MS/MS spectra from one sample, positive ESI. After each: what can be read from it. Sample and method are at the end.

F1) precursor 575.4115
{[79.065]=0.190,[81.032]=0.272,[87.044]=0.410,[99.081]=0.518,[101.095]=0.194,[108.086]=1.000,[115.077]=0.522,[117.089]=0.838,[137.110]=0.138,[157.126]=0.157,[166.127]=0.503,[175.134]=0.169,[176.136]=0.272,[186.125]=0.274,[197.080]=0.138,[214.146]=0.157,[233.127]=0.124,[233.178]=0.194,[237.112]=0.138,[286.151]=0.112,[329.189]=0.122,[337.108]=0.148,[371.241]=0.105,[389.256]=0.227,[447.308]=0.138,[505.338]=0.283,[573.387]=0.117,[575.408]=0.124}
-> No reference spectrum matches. Formula: undetermined. Small ions: 99.081 C6H11O+, 87.044 C4H7O2+. Observed at 9.1 min.

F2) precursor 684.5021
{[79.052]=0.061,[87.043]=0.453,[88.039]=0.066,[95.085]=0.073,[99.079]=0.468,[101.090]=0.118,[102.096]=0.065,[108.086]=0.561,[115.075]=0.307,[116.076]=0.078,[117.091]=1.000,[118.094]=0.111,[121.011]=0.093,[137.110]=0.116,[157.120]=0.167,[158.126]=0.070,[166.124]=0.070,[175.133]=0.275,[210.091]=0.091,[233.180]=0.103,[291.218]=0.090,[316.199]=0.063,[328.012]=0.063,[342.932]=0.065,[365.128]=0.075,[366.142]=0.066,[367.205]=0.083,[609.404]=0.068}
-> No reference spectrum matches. Formula: undetermined. Small ions: 117.091 C6H13O2+, 115.075 C6H11O2+, 88.039 C3H6NO2+. Observed at 9.1 min.

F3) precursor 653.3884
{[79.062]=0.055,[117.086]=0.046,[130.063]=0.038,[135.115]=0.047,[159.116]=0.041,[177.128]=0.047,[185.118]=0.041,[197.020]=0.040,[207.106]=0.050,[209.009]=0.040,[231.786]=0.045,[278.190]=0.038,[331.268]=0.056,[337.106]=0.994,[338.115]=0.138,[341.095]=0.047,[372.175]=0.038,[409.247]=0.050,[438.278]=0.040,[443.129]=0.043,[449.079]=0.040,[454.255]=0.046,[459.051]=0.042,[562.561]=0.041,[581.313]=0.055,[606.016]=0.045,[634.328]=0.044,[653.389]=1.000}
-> Ion formula probably C35H57O11+. A better scan would help confirm this. Estimated probability 0.62. Observed at 9.1 min.
Peak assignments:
159.116: C12H15+
177.128: C12H17O+
185.118: C10H17O3+
337.106: C20H17O5+
338.115: C20H18O5+•
653.389: C35H57O11+ precursor

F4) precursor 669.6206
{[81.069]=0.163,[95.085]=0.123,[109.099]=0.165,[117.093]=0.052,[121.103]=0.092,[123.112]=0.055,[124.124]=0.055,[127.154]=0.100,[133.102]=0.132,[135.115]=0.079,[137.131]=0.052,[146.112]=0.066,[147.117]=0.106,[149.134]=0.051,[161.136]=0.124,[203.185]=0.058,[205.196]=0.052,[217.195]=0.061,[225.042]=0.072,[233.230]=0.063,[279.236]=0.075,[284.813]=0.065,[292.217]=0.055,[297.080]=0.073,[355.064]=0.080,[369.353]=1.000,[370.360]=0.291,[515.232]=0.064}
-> Ion formula probably C45H81O3+. A better scan would help confirm this. Observed at 9.1 min.

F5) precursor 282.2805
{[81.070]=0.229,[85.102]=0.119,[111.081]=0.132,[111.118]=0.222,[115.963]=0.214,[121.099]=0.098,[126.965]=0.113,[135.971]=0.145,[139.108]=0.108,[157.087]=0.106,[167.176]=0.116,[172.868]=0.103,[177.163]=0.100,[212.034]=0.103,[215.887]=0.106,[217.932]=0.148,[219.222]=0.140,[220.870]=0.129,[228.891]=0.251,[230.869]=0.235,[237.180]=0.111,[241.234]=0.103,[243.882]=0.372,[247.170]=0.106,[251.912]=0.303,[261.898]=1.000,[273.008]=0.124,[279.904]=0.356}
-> Ion formula probably C18H36NO+. A better scan would help confirm this. Much of the strong signal is not assigned to this ion. Observed at 9.1 min.

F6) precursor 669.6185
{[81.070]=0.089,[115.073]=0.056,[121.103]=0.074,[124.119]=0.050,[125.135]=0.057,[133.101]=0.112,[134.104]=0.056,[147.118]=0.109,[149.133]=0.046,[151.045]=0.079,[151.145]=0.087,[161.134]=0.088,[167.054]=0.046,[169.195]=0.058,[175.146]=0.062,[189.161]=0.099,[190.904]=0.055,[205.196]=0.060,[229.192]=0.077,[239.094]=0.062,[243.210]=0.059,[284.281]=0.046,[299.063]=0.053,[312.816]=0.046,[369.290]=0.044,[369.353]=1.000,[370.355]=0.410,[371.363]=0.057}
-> Ion C45H81O3+, likely [M+H]+ of C45H80O3; structure open. Observed at 9.2 min.

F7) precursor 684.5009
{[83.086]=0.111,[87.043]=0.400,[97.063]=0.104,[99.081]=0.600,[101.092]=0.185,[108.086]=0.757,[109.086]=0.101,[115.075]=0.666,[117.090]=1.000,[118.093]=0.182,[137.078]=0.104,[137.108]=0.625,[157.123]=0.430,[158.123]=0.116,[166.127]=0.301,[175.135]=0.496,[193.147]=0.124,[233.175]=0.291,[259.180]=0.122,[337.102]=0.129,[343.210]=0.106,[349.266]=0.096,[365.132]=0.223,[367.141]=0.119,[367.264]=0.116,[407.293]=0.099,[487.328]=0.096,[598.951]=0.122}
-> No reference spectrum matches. Formula: undetermined. Small ions: 157.123 C9H17O2+, 137.108 C8H13N2+, 99.081 C6H11O+, 83.086 C6H11+. Observed at 9.2 min.

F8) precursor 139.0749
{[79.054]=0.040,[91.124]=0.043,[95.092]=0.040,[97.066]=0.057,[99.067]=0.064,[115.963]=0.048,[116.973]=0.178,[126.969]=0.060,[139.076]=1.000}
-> Ion formula C8H11O2+; adduct and structure open. A better scan would help confirm this. Observed at 9.2 min.

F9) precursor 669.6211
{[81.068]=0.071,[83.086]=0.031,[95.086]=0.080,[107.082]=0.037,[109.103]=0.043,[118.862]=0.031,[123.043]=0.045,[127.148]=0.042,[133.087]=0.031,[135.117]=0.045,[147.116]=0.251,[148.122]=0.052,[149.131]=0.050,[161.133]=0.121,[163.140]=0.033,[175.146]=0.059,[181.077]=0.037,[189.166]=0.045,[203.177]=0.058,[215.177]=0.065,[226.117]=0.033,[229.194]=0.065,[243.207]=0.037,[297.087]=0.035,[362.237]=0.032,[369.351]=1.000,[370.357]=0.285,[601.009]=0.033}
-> Ion formula probably C45H81O3+. A better scan would help confirm this. Estimated probability 0.75. Observed at 9.2 min.
Possible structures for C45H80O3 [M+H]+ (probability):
CCCCCCC(O)CCCCCCCCCCC(=O)OC1CCC2(C)C(=CCC3C2CCC2(C)C(C(C)CCCC(C)C)CCC32)C1, p=0.23
CC(C)CCCC(C)C1CCC2C3CC=C4CC(OC(=O)CCCCCCCCCCCCCCCCCO)CCC4(C)C3CCC12C, p=0.08
CCCCCCCCCCCCCCCCCOC(=O)OC1CCC2(C)C(=CCC3C2CCC2(C)C(C(C)CCCC(C)C)CCC32)C1, p=0.06
something else, p=0.63
Peak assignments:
95.086: C7H11+
123.043: C7H7O2+
127.148: C9H19+
135.117: C10H15+
147.116: C11H15+
161.133: C12H17+
229.194: C17H25+
369.351: C27H45+

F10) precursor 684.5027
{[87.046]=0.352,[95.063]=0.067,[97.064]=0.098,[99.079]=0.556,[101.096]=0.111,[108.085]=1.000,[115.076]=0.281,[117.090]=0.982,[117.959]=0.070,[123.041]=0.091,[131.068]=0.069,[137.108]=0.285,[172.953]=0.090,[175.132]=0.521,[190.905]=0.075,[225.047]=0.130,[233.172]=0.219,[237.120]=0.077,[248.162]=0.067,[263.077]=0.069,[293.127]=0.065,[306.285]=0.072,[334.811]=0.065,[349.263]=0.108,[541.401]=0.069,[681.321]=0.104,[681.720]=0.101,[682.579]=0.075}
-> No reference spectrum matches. Formula: undetermined. Small ions: 137.108 C8H13N2+, 101.096 C6H13O+. Observed at 9.2 min.

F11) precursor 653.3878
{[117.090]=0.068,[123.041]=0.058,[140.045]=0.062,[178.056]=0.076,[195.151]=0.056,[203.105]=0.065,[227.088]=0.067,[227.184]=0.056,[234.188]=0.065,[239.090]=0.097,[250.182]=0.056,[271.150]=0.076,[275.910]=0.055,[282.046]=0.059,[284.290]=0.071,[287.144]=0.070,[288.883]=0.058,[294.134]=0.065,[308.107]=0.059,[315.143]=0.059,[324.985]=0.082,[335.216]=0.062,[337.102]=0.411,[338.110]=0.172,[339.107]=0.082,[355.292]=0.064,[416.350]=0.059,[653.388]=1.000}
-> Ion formula probably C35H57O11+. A better scan would help confirm this. Observed at 9.2 min.

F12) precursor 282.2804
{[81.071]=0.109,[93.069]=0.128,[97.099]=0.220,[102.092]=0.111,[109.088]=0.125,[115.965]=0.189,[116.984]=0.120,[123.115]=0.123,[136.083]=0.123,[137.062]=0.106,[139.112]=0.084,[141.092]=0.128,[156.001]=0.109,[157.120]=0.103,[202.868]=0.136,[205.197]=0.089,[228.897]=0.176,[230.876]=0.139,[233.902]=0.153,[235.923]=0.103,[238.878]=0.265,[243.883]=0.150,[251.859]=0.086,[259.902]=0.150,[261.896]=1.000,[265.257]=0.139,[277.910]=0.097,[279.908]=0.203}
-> Ion formula probably C18H36NO+. A better scan would help confirm this. Much of the strong signal is not assigned to this ion. Observed at 9.2 min.

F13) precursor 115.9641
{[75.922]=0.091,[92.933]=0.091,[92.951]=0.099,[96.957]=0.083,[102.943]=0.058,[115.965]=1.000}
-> Likely inorganic or metal-containing ion. Estimated probability 0.65. Observed at 9.2 min.

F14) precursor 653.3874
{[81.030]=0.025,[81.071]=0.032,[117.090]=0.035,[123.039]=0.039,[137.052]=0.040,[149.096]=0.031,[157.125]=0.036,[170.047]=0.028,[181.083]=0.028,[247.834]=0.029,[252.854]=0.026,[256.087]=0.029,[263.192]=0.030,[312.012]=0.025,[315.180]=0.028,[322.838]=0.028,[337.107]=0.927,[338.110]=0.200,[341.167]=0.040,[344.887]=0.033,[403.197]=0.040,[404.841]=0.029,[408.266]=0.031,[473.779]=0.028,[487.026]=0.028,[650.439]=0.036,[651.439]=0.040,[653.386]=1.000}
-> Ion formula probably C35H57O11+. A better scan would help confirm this. Estimated probability 0.74. Observed at 9.2 min.
Peak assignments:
337.107: C20H17O5+
403.197: C19H31O9+
653.386: C35H57O11+ precursor

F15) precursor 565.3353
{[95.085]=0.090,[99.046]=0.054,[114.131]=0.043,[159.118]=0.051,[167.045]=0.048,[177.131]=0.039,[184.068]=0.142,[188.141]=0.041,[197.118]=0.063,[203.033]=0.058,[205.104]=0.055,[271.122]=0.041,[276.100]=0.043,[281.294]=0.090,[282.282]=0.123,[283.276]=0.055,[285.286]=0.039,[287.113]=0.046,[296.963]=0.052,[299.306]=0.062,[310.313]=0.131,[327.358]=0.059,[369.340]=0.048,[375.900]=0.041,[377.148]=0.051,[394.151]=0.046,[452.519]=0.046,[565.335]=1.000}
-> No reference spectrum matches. Formula: undetermined. Small ions: 95.085 C7H11+. Observed at 9.3 min.

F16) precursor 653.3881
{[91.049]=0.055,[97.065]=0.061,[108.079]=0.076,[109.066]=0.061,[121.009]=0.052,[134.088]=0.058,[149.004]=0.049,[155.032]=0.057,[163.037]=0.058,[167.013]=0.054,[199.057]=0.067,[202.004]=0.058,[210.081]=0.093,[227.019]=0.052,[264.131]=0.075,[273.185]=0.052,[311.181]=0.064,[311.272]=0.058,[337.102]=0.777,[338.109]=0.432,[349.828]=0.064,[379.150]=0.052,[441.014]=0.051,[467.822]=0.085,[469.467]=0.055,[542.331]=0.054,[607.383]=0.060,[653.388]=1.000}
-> Ion formula probably C35H57O11+. A better scan would help confirm this. Observed at 9.3 min.

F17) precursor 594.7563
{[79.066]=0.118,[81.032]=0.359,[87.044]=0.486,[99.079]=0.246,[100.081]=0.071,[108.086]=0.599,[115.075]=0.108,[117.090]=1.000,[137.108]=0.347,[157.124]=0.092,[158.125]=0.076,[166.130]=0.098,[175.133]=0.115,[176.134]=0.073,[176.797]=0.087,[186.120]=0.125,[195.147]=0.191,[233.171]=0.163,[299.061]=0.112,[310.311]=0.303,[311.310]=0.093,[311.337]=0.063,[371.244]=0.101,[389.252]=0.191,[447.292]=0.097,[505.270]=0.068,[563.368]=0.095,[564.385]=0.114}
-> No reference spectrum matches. Formula: undetermined. Small ions: 115.075 C6H11O2+, 87.044 C4H7O2+. Observed at 9.3 min.

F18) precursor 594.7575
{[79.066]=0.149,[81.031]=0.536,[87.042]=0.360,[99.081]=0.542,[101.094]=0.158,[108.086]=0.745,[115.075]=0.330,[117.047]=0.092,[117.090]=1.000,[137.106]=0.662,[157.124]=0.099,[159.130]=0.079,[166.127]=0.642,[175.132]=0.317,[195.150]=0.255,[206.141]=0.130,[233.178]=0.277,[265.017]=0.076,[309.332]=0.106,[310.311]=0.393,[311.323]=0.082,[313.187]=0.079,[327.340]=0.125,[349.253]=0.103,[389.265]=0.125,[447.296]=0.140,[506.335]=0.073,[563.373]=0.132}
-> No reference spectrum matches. Formula: undetermined. Small ions: 115.075 C6H11O2+, 99.081 C6H11O+. Observed at 9.3 min.

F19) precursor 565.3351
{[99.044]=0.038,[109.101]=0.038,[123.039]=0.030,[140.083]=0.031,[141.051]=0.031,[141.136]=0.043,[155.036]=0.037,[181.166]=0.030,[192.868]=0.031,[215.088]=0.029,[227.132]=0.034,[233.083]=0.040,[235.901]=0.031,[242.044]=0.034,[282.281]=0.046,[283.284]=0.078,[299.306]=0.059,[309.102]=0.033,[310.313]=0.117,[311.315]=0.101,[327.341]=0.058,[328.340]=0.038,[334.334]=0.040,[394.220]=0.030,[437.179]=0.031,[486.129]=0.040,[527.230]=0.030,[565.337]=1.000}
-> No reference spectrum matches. Formula: undetermined. Small ions: 109.101 C8H13+, 99.044 C5H7O2+. Observed at 9.3 min.

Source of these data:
Source: Homo sapiens
Acquired on: maXis
Study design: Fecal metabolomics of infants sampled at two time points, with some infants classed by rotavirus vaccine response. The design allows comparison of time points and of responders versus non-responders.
Extract: ethanol extraction
Material: stool
Recent antibiotic use: <6 months
Title: CMI - UVA Fecal Metabolomics 10.11.2018
